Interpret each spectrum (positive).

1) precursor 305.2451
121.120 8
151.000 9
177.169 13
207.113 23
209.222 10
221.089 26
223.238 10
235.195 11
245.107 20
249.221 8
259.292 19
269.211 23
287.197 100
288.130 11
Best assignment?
Tentative composition C20H33O2+. Much of the strong signal is not assigned to this ion. RT 21.0 min.

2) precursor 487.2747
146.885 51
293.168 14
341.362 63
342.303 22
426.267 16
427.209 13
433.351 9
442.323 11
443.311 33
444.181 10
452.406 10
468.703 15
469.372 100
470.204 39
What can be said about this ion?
Tentative composition C23H45NaO7P+. A better scan would help confirm this. RT 24.0 min.

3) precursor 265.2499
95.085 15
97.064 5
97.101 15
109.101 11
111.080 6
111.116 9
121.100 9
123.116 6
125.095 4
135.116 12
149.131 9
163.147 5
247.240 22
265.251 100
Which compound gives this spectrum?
Fragment formulas: 247.240 C18H31+, 135.116 C10H15+, 97.101 C7H13+, 95.085 C7H11+. Ion formula C18H33O+; adduct and structure open. Confidence 1.00. RT 23.6 min.

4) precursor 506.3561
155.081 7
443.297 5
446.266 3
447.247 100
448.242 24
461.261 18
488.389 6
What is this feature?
Ion formula C26H53NO6P+; adduct and structure open. A better scan would help confirm this. RT 24.4 min.

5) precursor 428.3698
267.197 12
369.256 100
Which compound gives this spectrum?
Tentative composition C25H50NO4+. A better scan would help confirm this. Much of the strong signal is not assigned to this ion. RT 23.3 min.

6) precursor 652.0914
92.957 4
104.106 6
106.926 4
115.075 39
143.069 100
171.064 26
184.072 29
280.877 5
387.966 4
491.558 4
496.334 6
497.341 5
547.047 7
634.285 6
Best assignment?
Formula candidates: C19H30N3O18S2+ (score 0.09, explains 73%). By mass alone: 143.069 C7H11O3+, 115.075 C6H11O2+, 104.106 C5H14NO+. RT 18.6 min.

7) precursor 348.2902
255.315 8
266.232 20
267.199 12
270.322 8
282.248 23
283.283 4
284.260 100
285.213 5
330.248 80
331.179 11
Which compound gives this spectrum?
Ion formula C19H42NO2S+; adduct and structure open. A better scan would help confirm this. Much of the strong signal is not assigned to this ion. RT 21.0 min.

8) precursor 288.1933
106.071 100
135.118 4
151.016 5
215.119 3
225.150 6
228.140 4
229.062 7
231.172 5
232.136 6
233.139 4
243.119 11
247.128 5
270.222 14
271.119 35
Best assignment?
Tentative composition C18H26NO2+. Much of the strong signal is not assigned to this ion. RT 19.8 min.

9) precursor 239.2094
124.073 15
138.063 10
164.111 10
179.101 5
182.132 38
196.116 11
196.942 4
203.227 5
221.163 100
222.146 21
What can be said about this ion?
Ion formula C14H27N2O+; adduct and structure open. A better scan would help confirm this. Much of the strong signal is not assigned to this ion. RT 21.7 min.

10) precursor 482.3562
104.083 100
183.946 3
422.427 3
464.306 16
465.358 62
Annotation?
Ion formula C24H53NO6P+; adduct and structure open. Class: Glycerophospholipids. A better scan would help confirm this. Confidence 0.98. RT 20.7 min.

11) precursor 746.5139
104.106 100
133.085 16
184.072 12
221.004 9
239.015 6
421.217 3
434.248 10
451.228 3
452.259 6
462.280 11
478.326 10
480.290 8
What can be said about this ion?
By mass alone: 133.085 C6H13O3+, 104.106 C5H14NO+. Commonly read as 133.085 (polyethylene glycol unit), 104.106 (choline), though other structures fit. RT 18.3 min.

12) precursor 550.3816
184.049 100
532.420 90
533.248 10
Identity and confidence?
Tentative composition C28H57NO7P+. Much of the strong signal is not assigned to this ion. RT 23.2 min.

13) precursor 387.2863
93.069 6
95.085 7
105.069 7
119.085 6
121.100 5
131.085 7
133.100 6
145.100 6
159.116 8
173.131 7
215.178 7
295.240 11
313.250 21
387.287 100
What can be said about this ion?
Main product ions: 313.250 C22H33O+, 295.240 C22H31+, 159.116 C12H15+. Tentatively the lipid MG 22:5 (C25H40O4, [M+H-H2O]+). Confidence 0.53. RT 21.8 min.

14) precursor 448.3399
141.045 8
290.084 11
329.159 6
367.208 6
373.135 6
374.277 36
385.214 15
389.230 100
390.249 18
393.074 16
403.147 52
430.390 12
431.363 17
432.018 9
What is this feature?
Tentative composition C27H46NO4+. A better scan would help confirm this. Much of the strong signal is not assigned to this ion. RT 20.3 min.

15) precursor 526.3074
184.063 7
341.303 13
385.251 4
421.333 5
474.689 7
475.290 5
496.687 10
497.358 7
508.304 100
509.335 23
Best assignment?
Ion formula C24H49NO9P+; adduct and structure open. A better scan would help confirm this. RT 18.8 min.

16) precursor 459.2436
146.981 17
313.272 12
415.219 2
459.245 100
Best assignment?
Fragment formulas: 415.219 C19H37NaO6P+, 313.272 C19H37O3+, 146.981 C2H5NaO4P+. Tentatively C=COP(=O)(O)OCC(O)COC(=O)CCCCCCCCCCCCCCC or a related isomer (C21H41O7P, [M+Na]+). Class: Glycerophospholipids. Confidence 0.51. RT 18.7 min.
Ranked candidates for C21H41O7P [M+Na]+: 25% C=COP(=O)(O)OCC(O)COC(=O)CCCCCCCCCCCCCCC; 10% CCCCCCCCCCCCCCCC(=O)OCC(O)COP1(=O)OCCO1 (in silico); 65% other

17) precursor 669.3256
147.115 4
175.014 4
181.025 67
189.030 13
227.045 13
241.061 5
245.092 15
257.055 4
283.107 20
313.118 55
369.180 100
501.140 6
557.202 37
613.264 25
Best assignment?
Formula candidates: C41H46N2NaO5+ (score 0.14, explains 100%). Neutral losses: C4H8 to 613.264. RT 23.2 min.

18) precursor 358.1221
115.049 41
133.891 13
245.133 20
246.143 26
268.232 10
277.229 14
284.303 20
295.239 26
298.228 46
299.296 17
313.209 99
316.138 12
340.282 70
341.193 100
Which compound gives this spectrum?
By mass alone: 115.049 C4H7N2O2+. RT 23.7 min.

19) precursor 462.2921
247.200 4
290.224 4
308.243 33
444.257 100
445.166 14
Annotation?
Formula candidates: C25H40N3O5+ (score 0.11, explains 66%). RT 18.9 min.

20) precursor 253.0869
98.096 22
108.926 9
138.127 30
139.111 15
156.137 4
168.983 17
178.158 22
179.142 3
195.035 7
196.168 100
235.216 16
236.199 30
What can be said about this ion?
By mass alone: 139.111 C9H15O+. RT 21.7 min.

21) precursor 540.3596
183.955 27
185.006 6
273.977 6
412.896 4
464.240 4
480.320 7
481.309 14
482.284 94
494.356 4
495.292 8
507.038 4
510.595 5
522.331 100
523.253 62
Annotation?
Ion formula C26H55NO8P+; adduct and structure open. A better scan would help confirm this. RT 23.7 min.

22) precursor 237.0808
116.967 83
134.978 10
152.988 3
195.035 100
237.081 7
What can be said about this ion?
Probably not a sample metabolite as such: calcium adduct ion, CaC8H21O3S+. Confidence 0.93. RT 24.7 min.

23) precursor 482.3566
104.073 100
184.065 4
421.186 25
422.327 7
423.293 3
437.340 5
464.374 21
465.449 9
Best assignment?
Ion formula C24H53NO6P+; adduct and structure open. A better scan would help confirm this. Much of the strong signal is not assigned to this ion. RT 21.8 min.

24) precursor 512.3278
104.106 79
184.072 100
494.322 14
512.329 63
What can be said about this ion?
Formula candidates: C24H51NO8P+ (score 0.13, explains 75%). By mass alone: 104.106 C5H14NO+. Commonly read as 104.106 (choline), though other structures fit. RT 18.8 min.

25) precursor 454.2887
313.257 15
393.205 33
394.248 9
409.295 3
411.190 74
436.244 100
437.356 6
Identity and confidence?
Ion formula C21H45NO7P+; adduct and structure open. A better scan would help confirm this. Much of the strong signal is not assigned to this ion. RT 21.4 min.

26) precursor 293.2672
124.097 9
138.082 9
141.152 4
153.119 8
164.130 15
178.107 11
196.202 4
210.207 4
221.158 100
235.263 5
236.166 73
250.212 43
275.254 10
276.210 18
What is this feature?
Ion formula C17H33N4+; adduct and structure open. A better scan would help confirm this. Much of the strong signal is not assigned to this ion. RT 21.6 min.

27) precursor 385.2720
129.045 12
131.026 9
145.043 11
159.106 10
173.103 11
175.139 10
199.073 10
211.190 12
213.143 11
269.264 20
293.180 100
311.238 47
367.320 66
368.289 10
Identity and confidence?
Ion formula C25H37O3+; adduct and structure open. A better scan would help confirm this. Much of the strong signal is not assigned to this ion. RT 20.3 min.

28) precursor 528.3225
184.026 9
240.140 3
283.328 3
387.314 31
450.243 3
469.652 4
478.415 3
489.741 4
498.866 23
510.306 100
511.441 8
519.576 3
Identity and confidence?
Tentative composition C24H51NO9P+. A better scan would help confirm this. RT 18.8 min.

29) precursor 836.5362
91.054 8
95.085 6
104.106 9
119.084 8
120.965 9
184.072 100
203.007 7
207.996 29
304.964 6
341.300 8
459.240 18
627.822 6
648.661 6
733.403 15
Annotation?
Ion C46H79NO10P+, likely [M+H]+ of C46H78NO10P; structure open. Confidence 0.83. RT 20.0 min.

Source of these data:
Organism or sample type: Mus musculus
This injection: material: lung; method: LC-MS/MS lipidomics, HSS T3 column, Velos Orbitrap, positive mode; strain: C57BL/6J
Project: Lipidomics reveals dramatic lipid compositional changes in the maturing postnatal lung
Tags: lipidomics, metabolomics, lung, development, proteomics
